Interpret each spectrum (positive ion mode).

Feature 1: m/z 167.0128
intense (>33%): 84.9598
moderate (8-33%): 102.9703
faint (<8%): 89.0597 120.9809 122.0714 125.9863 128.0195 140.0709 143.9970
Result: Reads as inorganic or metal-containing ion. RT 48 s.

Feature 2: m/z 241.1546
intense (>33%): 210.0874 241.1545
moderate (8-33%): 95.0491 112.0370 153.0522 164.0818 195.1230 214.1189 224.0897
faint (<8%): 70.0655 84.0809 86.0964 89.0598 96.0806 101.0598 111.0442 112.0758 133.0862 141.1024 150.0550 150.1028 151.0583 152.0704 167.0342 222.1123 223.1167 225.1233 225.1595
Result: Best ion formula, uncertain: C12H21N2O3+. This scan alone may not settle the call. Much of the strong signal is not assigned to this ion. RT 35 s.

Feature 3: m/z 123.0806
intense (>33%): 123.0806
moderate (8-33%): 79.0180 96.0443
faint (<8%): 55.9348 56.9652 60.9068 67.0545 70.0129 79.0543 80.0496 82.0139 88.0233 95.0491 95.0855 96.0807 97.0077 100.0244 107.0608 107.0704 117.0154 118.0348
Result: Likely formula C8H10O ([M+H]+, ion C8H11O+). RT 36 s.

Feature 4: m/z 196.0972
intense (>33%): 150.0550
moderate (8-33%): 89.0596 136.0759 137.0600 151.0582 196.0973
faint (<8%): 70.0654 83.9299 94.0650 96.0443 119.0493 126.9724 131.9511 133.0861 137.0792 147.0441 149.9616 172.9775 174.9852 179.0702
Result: Likely formula C10H13NO3 ([M+H]+, ion C10H14NO3+). RT 37 s.
Assigned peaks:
- m/z 196.0973 C10H14NO3+ (precursor)
- m/z 179.0702 C10H11O3+ (NH3 lost)
- m/z 150.0550 C8H8NO2+ (C2H6O lost)
- m/z 137.0600 C8H9O2+ (C2H5NO lost)
- m/z 136.0759 C8H10NO+ (C2H4O2 lost)
- m/z 89.0596 C4H9O2+

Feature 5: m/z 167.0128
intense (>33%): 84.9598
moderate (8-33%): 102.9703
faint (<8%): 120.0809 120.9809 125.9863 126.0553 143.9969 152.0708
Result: Reads as inorganic or metal-containing ion. RT 37 s.

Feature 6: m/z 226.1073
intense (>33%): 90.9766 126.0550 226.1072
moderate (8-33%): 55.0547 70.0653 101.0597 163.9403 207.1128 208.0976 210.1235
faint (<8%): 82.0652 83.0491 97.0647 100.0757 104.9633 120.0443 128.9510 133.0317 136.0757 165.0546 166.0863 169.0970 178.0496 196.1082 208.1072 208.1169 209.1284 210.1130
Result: Best ion formula, uncertain: C11H16NO4+. RT 40 s.
Assigned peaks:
- m/z 226.1072 C11H16NO4+ (precursor)
- m/z 208.0976 C11H14NO3+ (H2O lost)
- m/z 178.0496 C9H8NO3+ (C2H8O lost)
- m/z 166.0863 C9H12NO2+ (C2H4O2 lost)
- m/z 165.0546 C9H9O3+ (C2H7NO lost)
- m/z 136.0757 C8H10NO+ (C3H6O3 lost)
- m/z 126.0550 C6H8NO2+
- m/z 120.0443 C7H6NO+
- m/z 101.0597 C5H9O2+
- m/z 100.0757 C5H10NO+
- m/z 97.0647 C6H9O+
- m/z 83.0491 C5H7O+
- m/z 82.0652 C5H8N+
- m/z 70.0653 C4H8N+
- m/z 55.0547 C4H7+

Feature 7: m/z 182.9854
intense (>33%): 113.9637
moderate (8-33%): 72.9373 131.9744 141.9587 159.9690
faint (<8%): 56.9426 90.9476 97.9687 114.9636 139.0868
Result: Reads as inorganic or metal-containing ion. RT 38 s.

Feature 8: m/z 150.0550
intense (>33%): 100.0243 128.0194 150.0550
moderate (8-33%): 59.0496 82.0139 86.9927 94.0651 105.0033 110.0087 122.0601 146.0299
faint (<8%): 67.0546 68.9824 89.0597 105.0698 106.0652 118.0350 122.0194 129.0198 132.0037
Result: Best ion formula, uncertain: C8H8NO2+. This scan alone may not settle the call. Much of the strong signal is not assigned to this ion. RT 37 s.

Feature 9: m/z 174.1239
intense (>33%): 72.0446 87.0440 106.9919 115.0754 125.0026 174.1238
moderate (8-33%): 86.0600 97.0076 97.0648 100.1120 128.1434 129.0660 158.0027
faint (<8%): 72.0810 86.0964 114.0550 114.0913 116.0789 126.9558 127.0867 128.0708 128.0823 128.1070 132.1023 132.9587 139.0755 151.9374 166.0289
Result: Likely formula C7H15N3O2 ([M+H]+, ion C7H16N3O2+). RT 39 s.
Assigned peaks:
- m/z 174.1238 C7H16N3O2+ (precursor)
- m/z 132.1023 C6H14NO2+ (CH2N2 lost)
- m/z 129.0660 C5H9N2O2+ (C2H7N lost)
- m/z 128.0823 C5H10N3O+ (C2H6O lost)
- m/z 128.0708 C6H10NO2+ (CH6N2 lost)
- m/z 127.0867 C6H11N2O+ (CH5NO lost)
- m/z 115.0754 C6H11O2+ (CH5N3 lost)
- m/z 114.0913 C6H12NO+ (CH4N2O lost)
- m/z 114.0550 C5H8NO2+ (C2H8N2 lost)
- m/z 100.1120 C6H14N+ (CH2N2O2 lost)
- m/z 97.0648 C6H9O+ (CH7N3O lost)
- m/z 87.0440 C4H7O2+ (C3H9N3 lost)
- m/z 86.0964 C5H12N+ (C2H4N2O2 lost)
- m/z 86.0600 C4H8NO+ (C3H8N2O lost)
- m/z 72.0810 C4H10N+
- m/z 72.0446 C3H6NO+

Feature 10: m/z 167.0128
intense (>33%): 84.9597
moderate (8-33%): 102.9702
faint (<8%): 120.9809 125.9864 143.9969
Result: Reads as inorganic or metal-containing ion. RT 6 s.

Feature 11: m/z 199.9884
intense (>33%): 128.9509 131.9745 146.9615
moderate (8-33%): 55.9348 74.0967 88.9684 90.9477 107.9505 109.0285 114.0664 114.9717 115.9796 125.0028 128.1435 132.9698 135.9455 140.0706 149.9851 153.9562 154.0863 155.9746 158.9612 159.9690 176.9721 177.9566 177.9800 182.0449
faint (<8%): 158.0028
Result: Reads as inorganic or metal-containing ion. RT 45 s.

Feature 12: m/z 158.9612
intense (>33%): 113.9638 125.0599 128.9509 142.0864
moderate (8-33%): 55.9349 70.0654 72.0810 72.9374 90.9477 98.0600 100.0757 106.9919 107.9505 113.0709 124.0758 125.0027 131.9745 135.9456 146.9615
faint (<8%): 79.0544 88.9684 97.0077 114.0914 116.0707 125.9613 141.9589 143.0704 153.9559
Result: Probably not a sample metabolite as such: iron adduct ion, FeC3H5NO3+. RT 14 s.

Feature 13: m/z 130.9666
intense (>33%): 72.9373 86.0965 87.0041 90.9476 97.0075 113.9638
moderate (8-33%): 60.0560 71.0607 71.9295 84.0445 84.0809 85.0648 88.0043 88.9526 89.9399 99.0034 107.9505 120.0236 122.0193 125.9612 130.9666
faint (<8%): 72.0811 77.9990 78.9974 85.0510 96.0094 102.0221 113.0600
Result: Probably not a sample metabolite as such: iron adduct ion, FeC2H5NO2+. RT 45 s.

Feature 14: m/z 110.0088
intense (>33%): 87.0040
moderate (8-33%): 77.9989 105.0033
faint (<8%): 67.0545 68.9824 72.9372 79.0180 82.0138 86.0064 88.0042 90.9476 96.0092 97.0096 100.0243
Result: Probably not a sample metabolite as such: magnesium adduct ion, MgC3H4NO2+. RT 43 s.

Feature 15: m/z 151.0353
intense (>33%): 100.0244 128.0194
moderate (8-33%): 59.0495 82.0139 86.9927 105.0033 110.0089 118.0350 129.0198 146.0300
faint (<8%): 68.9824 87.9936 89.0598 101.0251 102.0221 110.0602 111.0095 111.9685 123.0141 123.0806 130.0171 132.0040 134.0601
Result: Probably not a sample metabolite as such: magnesium adduct ion, MgC5H7N2O2+. RT 44 s.

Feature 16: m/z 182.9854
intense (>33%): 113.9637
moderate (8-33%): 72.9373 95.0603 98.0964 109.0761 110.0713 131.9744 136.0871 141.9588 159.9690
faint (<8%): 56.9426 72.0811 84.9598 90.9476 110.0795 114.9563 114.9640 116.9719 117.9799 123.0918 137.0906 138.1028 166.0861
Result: Reads as inorganic or metal-containing ion. RT 13 s.

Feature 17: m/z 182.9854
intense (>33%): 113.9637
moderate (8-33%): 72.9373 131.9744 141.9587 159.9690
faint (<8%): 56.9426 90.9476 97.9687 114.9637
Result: Reads as inorganic or metal-containing ion. RT 50 s.

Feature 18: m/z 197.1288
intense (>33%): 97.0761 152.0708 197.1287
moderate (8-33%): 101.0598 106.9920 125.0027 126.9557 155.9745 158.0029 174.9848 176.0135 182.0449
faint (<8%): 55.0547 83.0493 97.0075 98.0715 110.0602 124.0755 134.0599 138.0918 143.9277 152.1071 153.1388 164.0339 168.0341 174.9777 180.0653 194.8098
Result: Composition C10H17N2O2+; not identified further. This scan alone may not settle the call. RT 44 s.

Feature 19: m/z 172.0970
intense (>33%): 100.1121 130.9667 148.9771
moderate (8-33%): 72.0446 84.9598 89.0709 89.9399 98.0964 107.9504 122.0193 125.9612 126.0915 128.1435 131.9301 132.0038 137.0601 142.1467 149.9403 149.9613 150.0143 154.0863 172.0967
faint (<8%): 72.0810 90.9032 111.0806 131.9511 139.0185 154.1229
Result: Likely formula C8H13NO3 ([M+H]+, ion C8H14NO3+). Much of the strong signal is not assigned to this ion. RT 46 s.

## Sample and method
Source: Homo sapiens
Acquired on: Q Exactive
Run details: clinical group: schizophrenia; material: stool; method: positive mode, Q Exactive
Study: Schizophrenia and aging study
Tags: Metabolomics, Stool, LC/MS
